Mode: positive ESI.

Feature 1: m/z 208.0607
m/z 208.061;19 [precursor] 198.942;4 197.020;2 191.054;7 190.049;13 [C10H8NO3+ (loss of H2O)] 184.969;8 165.113;6 165.024;9 164.058;6 163.052;7 162.055;100 [C9H8NO2+ (loss of CH2O2)] 160.991;2 152.072;5 [C8H10NO2+ (loss of C2O2)] 148.036;3 143.989;3 143.025;2 134.063;4 134.035;3 125.984;2 105.033;4.
Annotation: Ion C10H10NO4+, likely [M+H]+ of C10H9NO4; structure open. This scan alone may not settle the call. Retention 1.5 min.
Ranked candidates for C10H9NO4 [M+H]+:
  2-(6-hydroxy-2-oxo-1,3-dihydroindol-3-yl)acetic acid, O=C(O)CC1C(=O)Nc2cc(O)ccc21: 6%
  2-(7-hydroxy-2-oxo-1,3-dihydroindol-3-yl)acetic acid, O=C(O)CC1C(=O)Nc2c(O)cccc21: 6%
  2-(5-hydroxy-2-oxo-1,3-dihydroindol-3-yl)acetic acid, O=C(O)CC1C(=O)Nc2ccc(O)cc21 (in silico): 4%
  other: 84%

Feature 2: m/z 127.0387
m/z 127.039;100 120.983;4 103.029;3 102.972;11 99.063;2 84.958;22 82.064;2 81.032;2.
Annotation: Ion formula probably C6H7O3+. Retention 0.6 min.

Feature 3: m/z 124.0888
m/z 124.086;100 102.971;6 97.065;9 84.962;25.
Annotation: Ion formula probably C6H10N3+. This scan alone may not settle the call. Retention 0.6 min.

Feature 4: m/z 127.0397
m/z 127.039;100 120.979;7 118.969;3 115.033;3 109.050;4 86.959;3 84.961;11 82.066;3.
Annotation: Ion formula probably C6H7O3+. This scan alone may not settle the call. Retention 1.3 min.

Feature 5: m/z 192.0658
m/z 192.063;21 [precursor] 180.998;2 175.002;2 174.054;31 [C10H8NO2+ (loss of H2O)] 167.981;4 167.898;2 163.036;3 152.935;3 147.062;8 146.060;100 [C9H8NO+ (loss of CH2O2)] 146.035;4 142.973;3 137.053;3 132.044;5 [C8H6NO+ (loss of C2H4O2)] 129.056;3 128.050;16 [C9H6N+ (loss of CH2O2 + H2O)] 109.083;4 98.981;2.
Annotation: Likely (2-oxo-2,3-dihydro-1H-indol-3-yl)acetic acid, O=C(O)CC1C(O)=Nc2ccccc21 (C10H9NO3, [M+H]+). Likely class: Indoles and derivatives. Retention 2.1 min.
Ranked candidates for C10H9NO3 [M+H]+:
  (2-oxo-2,3-dihydro-1H-indol-3-yl)acetic acid, O=C(O)CC1C(O)=Nc2ccccc21: 77%
  4-hydroxy-1,2-dihydroquinoline-2-carboxylic acid, O=C(O)C1C=C(O)c2ccccc2N1: 3%
  other: 20%

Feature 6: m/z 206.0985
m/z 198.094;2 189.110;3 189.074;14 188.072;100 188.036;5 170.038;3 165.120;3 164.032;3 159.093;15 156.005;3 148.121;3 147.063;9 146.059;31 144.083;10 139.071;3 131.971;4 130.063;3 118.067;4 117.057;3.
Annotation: Ion formula probably C15H12N+. May be an in-source fragment. Much of the strong signal is not assigned to this ion. Retention 1.0 min.

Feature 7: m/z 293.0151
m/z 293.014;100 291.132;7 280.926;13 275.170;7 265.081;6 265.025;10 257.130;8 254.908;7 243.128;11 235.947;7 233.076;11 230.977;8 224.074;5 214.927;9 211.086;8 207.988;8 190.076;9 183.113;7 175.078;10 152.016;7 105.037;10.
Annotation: Ion formula probably C9H10N4NaO2S2+. This scan alone may not settle the call. Retention 2.2 min.

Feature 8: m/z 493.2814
m/z 493.280;100 [precursor] 491.209;4 465.252;3 [C26H33N4O4+ (loss of C2H4)] 464.260;4 453.274;3 [C27H37N2O4+ (loss of CN2)] 440.932;3 419.184;4 413.052;4 411.003;3 410.962;4 407.053;3 404.399;3 401.710;4 394.342;4 391.800;3 369.211;3 348.132;4 [C20H18N3O3+] 331.948;3 291.078;3 [C17H11N2O3+] 266.086;3 265.084;17 [C17H13O3+] 251.068;10 [C16H11O3+] 241.147;4 [C14H17N4+] 229.201;4 [C11H25N4O+] 212.173;3 201.075;3 [C10H9N4O+] 198.162;3 196.970;3 194.073;5 170.165;3 [C9H20N3+] 155.120;8 [C8H15N2O+] 148.082;3 143.116;3 [C7H15N2O+] 133.026;3 [C3H5N2O4+] 119.054;4 112.117;4.
Annotation: Tentatively O=C1C2c3cc(ccc3OC2c2ccc(O)cc2)C2CC(O)=NCCCN1CCCCNCCCN2 or a related isomer (C28H36N4O4, [M+H]+). This scan alone may not settle the call. Retention 2.5 min.
Ranked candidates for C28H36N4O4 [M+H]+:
  O=C1C2c3cc(ccc3OC2c2ccc(O)cc2)C2CC(O)=NCCCN1CCCCNCCCN2: 38%
  O=C1CC2NCCCNCCCCN(CCCN1)C(=O)C1c3c(cccc32)OC1c1ccc(O)cc1: 11%
  O=C1CC2NCCCNCCCCN(CCCN1)C(=O)C=Cc1ccc(O)c(c1)Oc1ccc2cc1: 5%
  other: 46%

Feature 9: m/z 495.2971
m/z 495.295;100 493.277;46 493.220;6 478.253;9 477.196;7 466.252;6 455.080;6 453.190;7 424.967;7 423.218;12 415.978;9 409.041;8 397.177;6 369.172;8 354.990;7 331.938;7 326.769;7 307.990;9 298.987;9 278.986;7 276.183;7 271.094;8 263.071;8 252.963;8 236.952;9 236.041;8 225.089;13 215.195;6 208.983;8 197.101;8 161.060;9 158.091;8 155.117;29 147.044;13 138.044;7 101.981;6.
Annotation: Composition C28H39N4O4+; not identified further. This scan alone may not settle the call. Retention 2.3 min.

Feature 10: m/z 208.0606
m/z 208.061;16 [precursor] 191.058;6 190.051;27 [C10H8NO3+ (loss of H2O)] 187.114;2 186.968;3 164.084;2 163.059;8 162.055;100 [C9H8NO2+ (loss of CH2O2)] 134.058;2 106.051;2 102.971;2.
Annotation: Ion C10H10NO4+, likely [M+H]+ of C10H9NO4; structure open. This scan alone may not settle the call. Retention 1.5 min.

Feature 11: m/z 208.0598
m/z 208.061;14 [precursor] 192.021;2 190.050;36 [C10H8NO3+ (loss of H2O)] 189.093;4 187.030;3 184.985;3 176.977;2 166.113;2 163.059;10 162.055;100 [C9H8NO2+ (loss of CH2O2)] 150.082;2 148.040;4 145.047;2 144.049;6 134.060;7 [C8H8NO+ (loss of C2H2O3)] 133.061;3 131.017;2 129.108;2 105.042;3.
Annotation: Ion C10H10NO4+, likely [M+H]+ of C10H9NO4; structure open. This scan alone may not settle the call. Retention 1.6 min.

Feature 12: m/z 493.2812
m/z 493.283;100 [precursor] 464.247;4 451.264;2 450.236;2 [C26H32N3O4+ (loss of C2H5N)] 443.489;2 427.035;2 422.199;2 421.407;2 420.198;2 419.187;2 407.175;2 [C22H23N4O4+ (loss of C6H14)] 397.998;2 367.176;1 [C20H23N4O3+] 363.436;2 344.725;2 322.141;2 [C20H20NO3+] 320.062;2 308.949;2 266.103;2 265.087;20 [C17H13O3+] 256.956;2 252.078;2 251.070;8 [C16H11O3+] 230.216;2 229.211;4 223.074;3 [C15H11O2+] 219.078;2 197.044;2 181.027;2 162.129;3 [C11H16N+] 156.118;3 155.120;3 [C8H15N2O+] 130.131;2 129.139;2 [C7H17N2+] 120.053;4 119.051;2 [C8H7O+].
Annotation: Tentatively O=C1C2c3cc(ccc3OC2c2ccc(O)cc2)C2CC(O)=NCCCN1CCCCNCCCN2 or a related isomer (C28H36N4O4, [M+H]+). This scan alone may not settle the call. Retention 2.5 min.
Ranked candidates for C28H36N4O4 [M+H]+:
  O=C1C2c3cc(ccc3OC2c2ccc(O)cc2)C2CC(O)=NCCCN1CCCCNCCCN2: 38%
  O=C1CC2NCCCNCCCCN(CCCN1)C(=O)C1c3c(cccc32)OC1c1ccc(O)cc1: 11%
  O=C1CC2NCCCNCCCCN(CCCN1)C(=O)C=Cc1ccc(O)c(c1)Oc1ccc2cc1: 5%
  other: 46%

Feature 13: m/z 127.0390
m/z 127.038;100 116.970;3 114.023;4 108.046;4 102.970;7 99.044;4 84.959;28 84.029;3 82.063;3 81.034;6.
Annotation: Reads as inorganic or metal-containing ion. Retention 0.7 min.

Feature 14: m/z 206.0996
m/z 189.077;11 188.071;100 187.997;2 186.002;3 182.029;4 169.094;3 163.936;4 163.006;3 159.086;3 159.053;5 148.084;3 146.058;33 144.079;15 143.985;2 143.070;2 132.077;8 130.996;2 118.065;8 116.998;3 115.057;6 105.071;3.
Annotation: Ion formula probably C15H12N+. May be an in-source fragment. Much of the strong signal is not assigned to this ion. Retention 1.0 min.

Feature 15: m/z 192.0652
m/z 192.066;25 [precursor] 175.059;5 174.059;29 174.040;8 168.960;6 168.023;5 167.979;7 147.064;12 146.060;100 [C9H8NO+ (loss of CH2O2)] 135.041;13 133.053;6 131.057;4 116.966;6.
Annotation: [M+H]+ of C10H9NO3; best candidate, uncertain: (2-oxo-2,3-dihydro-1H-indol-3-yl)acetic acid, O=C(O)CC1C(O)=Nc2ccccc21. This scan alone may not settle the call. Retention 2.2 min.
Ranked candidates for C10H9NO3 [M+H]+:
  (2-oxo-2,3-dihydro-1H-indol-3-yl)acetic acid, O=C(O)CC1C(O)=Nc2ccccc21: 57%
  5-hydroxyindole-3-acetic acid, O=C(O)Cc1c[nH]c2ccc(O)cc12: 4%
  other: 39%

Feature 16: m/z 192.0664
m/z 192.066;15 [precursor] 175.054;6 174.109;15 174.056;73 [C10H8NO2+ (loss of H2O)] 169.127;8 164.046;8 158.996;4 147.065;6 146.954;4 146.061;100 [C9H8NO+ (loss of CH2O2)] 145.017;7 144.983;6 133.045;4 132.047;8 131.003;5 128.048;16 [C9H6N+ (loss of CH2O2 + H2O)] 81.067;5.
Annotation: Likely (2-oxo-2,3-dihydro-1H-indol-3-yl)acetic acid, O=C(O)CC1C(O)=Nc2ccccc21 (C10H9NO3, [M+H]+). Likely class: Indoles and derivatives. Retention 2.1 min.
Ranked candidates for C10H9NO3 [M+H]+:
  (2-oxo-2,3-dihydro-1H-indol-3-yl)acetic acid, O=C(O)CC1C(O)=Nc2ccccc21: 76%
  4-hydroxy-1,2-dihydroquinoline-2-carboxylic acid, O=C(O)C1C=C(O)c2ccccc2N1: 3%
  other: 21%

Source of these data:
Source: Homo sapiens
Acquired on: impact
Study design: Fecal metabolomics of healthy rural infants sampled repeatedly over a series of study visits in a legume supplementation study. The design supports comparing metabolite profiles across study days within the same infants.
Clinical group: healthy
Method: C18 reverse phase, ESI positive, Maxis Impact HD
Material: feces
Extract: ethanol-water (9:1)
Time: day 18
Data set: Malawi Legume Study
